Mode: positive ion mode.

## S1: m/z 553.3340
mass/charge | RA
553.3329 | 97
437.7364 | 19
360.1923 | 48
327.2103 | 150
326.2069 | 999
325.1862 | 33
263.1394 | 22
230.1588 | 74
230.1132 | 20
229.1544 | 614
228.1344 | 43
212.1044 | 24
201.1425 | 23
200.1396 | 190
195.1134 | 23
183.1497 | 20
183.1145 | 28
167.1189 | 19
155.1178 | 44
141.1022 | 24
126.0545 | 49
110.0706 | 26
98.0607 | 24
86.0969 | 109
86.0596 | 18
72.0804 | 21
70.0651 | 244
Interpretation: Tentatively CCC(C)C(NC(=O)C(N)CC(N)=O)C(=O)N1CCCC1C(=O)N1CCCC1C(=O)NC(CC(C)C)C(=O)O or a related isomer (C26H44N6O7, [M+H]+). Class: Polypeptides. Observed at 322 s.
Ranked candidates for C26H44N6O7 [M+H]+: 0.30 CCC(C)C(NC(=O)C(N)CC(N)=O)C(=O)N1CCCC1C(=O)N1CCCC1C(=O)NC(CC(C)C)C(=O)O | 0.10 CCC(C)C(NC(=O)C1CCCN1C(=O)C1CCCN1C(=O)C(NC(=O)C(N)CC(N)=O)C(C)CC)C(=O)O (in silico) | 0.60 none of these

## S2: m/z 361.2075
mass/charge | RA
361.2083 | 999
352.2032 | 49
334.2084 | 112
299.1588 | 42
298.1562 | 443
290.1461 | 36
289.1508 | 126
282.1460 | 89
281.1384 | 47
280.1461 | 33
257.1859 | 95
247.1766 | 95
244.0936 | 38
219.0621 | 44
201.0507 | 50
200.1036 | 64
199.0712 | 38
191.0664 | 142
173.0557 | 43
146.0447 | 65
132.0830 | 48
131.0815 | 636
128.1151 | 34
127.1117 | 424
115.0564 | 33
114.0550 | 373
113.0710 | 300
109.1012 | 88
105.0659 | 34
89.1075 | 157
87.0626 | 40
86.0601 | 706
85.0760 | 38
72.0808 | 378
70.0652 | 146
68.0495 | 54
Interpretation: Best ion formula, uncertain: C15H29N4O6+. The call may need more than this one scan. Observed at 293 s.
Ranked candidates for C15H28N4O6 [M+H]+: 0.17 Ile-Gln-Thr, CCC(C)C(N)C(=O)NC(CCC(N)=O)C(=O)NC(C(=O)O)C(C)O | 0.05 Leu-Gln-Thr, CC(C)CC(N)C(=O)NC(CCC(N)=O)C(=O)NC(C(=O)O)C(C)O | 0.78 none of these

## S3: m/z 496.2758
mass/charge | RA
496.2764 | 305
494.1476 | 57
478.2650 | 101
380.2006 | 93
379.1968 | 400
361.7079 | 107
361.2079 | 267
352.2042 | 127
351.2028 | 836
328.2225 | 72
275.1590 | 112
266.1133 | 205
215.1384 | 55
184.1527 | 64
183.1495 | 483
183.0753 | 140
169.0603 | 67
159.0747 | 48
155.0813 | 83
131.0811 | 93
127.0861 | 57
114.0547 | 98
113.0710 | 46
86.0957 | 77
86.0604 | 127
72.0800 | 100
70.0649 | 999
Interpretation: Precursor loses H2O to 478.2650. Likely formula C23H37N5O7 ([M+H]+, ion C23H38N5O7+). Observed at 291 s.
Ranked candidates for C23H37N5O7 [M+H]+: 0.08 CCC(C)C(NC(=O)C1CCCN1C(=O)CNC(=O)C1CCC(=O)N1)C(=O)NC(C(=O)O)C(C)C (in silico) | 0.06 CC(C)CC(NC(=O)C1CCCN1C(=O)CNC(=O)C1CCC(=O)N1)C(=O)NC(C(=O)O)C(C)C (in silico) | 0.86 none of these

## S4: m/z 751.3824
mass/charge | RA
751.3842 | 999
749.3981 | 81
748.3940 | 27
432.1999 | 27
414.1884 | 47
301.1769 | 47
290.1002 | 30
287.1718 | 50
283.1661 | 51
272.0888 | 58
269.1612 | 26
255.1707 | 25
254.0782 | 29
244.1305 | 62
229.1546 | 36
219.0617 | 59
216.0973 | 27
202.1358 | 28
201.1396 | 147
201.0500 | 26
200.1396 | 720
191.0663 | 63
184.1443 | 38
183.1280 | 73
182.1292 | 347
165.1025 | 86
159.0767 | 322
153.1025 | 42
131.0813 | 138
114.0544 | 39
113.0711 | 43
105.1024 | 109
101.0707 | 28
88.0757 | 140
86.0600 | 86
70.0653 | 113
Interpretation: Fragments with one fitting formula: 131.0813 C5H11N2O2+, 88.0757 C4H10NO+, 70.0653 C4H8N+. Observed at 284 s.

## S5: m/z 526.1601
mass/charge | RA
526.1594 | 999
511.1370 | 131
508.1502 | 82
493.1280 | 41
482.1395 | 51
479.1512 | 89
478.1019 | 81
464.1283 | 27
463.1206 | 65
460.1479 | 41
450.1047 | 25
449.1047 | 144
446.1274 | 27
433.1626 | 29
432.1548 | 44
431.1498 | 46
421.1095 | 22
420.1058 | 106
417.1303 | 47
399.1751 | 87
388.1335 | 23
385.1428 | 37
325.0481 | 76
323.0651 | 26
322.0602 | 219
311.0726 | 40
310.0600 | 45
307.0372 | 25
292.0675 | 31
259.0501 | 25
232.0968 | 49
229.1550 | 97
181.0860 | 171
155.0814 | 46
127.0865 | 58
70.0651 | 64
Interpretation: Precursor loses H2O to 508.1502, C2H8NO4P to 385.1428. Fragments with one fitting formula: 70.0651 C4H8N+. Candidate ion formulas, none certain: C27H23F3N3O5+ (96% of fragment height); C26H25FN3O8+ (95% of fragment height). Observed at 336 s.

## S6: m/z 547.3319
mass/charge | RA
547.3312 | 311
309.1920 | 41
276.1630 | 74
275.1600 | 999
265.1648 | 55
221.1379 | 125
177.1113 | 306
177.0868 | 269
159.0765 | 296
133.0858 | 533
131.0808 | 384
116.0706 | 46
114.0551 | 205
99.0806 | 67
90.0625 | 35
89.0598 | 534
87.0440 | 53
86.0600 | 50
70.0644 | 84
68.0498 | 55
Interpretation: Fragments with one fitting formula: 131.0808 C5H11N2O2+, 114.0551 C5H8NO2+, 89.0598 C4H9O2+. Observed at 299 s.

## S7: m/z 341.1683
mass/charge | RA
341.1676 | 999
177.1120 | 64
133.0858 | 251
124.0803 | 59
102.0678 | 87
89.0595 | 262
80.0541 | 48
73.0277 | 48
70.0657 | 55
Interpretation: Likely formula C14H26N2O6 ([M+Na]+, ion C14H26N2NaO6+). Class: Carboxylic acids and derivatives. This ion alone may not settle the call. Observed at 328 s.

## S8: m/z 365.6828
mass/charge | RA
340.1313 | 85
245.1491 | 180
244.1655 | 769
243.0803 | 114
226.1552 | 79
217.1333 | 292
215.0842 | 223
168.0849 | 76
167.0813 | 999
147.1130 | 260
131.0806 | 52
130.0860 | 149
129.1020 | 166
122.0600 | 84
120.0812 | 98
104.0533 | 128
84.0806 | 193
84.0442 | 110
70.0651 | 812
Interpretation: Fragments with one fitting formula: 84.0806 C5H10N+, 84.0442 C4H6NO+, 70.0651 C4H8N+. Observed at 315 s.

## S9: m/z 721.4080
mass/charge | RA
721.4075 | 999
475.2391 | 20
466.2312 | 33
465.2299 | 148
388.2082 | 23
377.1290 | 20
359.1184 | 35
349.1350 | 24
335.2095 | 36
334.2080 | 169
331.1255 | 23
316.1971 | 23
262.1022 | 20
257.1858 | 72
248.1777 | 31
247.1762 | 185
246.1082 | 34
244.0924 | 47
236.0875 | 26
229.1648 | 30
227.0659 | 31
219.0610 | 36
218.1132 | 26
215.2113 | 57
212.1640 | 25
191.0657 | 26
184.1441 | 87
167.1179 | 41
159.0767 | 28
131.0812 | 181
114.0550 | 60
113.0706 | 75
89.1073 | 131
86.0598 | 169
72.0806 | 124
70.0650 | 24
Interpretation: Best ion formula, uncertain: C30H57N8O12+. Observed at 291 s.

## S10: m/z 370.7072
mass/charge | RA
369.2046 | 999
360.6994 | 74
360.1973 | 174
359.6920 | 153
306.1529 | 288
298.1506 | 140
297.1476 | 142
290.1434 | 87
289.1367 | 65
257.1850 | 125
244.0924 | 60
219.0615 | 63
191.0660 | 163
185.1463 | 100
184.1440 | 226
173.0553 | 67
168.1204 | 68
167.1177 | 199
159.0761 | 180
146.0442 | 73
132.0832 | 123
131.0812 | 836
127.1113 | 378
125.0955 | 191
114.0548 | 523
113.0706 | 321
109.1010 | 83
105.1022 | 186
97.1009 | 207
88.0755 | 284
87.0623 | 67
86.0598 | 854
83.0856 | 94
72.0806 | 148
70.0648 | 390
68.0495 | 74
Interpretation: Fragments with one fitting formula: 131.0812 C5H11N2O2+, 114.0548 C5H8NO2+, 86.0598 C4H8NO+. Observed at 290 s.

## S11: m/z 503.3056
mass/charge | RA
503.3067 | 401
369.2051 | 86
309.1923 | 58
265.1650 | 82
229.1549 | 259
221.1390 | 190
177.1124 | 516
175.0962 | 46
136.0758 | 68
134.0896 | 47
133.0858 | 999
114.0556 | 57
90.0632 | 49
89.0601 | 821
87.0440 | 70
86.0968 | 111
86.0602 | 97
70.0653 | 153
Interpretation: Fragments with one fitting formula: 89.0601 C4H9O2+, 86.0968 C5H12N+, 70.0653 C4H8N+. Observed at 287 s.

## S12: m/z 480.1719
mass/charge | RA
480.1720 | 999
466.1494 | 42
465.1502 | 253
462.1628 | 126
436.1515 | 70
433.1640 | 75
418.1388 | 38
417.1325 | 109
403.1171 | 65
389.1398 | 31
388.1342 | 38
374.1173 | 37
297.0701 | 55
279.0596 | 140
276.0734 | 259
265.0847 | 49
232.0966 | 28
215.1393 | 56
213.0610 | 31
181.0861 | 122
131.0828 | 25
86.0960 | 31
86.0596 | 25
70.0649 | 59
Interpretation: Precursor loses H2O to 462.1628. Fragments with one fitting formula: 86.0960 C5H12N+, 86.0596 C4H8NO+, 70.0649 C4H8N+. Candidate ion formulas, none certain: C23H27N3NaO7+ (85% of fragment height); C26H27FN3O3S+ (96% of fragment height). Observed at 298 s.

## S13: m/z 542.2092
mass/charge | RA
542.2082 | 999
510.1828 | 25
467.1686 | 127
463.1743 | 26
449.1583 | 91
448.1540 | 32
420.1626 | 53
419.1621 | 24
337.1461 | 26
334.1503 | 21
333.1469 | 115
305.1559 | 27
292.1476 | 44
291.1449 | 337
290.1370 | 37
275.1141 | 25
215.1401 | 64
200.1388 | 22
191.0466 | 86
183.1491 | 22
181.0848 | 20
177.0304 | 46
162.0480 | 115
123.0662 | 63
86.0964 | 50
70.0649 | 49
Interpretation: Fragments with one fitting formula: 86.0964 C5H12N+, 70.0649 C4H8N+. Observed at 290 s.

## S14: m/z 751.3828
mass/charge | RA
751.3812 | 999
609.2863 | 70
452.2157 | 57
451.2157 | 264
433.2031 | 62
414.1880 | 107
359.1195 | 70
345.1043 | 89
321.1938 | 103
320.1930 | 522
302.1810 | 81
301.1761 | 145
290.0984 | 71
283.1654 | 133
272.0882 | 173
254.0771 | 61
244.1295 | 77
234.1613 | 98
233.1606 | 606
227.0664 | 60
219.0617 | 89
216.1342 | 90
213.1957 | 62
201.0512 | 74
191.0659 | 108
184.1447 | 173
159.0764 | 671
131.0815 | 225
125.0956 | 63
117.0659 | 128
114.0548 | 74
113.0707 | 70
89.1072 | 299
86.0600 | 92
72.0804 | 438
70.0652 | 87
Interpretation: Likely formula C30H54N8O14 ([M+H]+, ion C30H55N8O14+). Observed at 325 s.

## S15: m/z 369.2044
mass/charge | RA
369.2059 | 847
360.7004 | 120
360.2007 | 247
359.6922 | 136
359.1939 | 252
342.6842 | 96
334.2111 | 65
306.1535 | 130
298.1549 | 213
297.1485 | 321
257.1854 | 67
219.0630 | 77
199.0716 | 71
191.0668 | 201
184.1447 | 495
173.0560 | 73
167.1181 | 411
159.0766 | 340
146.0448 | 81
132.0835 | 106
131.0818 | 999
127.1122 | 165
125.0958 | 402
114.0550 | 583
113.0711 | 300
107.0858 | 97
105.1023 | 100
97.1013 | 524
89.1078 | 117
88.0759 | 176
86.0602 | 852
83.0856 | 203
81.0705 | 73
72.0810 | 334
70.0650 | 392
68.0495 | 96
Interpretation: Fragments with one fitting formula: 114.0550 C5H8NO2+, 97.1013 C7H13+, 86.0602 C4H8NO+. Observed at 294 s.

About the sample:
Source: Burkholderia cenocepacia
Acquired on: impact II
Strain: K56-2
Method: positive mode, impact II
Medium: M9 minimal medium
Genotype: hmgA mutant (pyomelanin-producing)
Extract: C18 SPE
Project: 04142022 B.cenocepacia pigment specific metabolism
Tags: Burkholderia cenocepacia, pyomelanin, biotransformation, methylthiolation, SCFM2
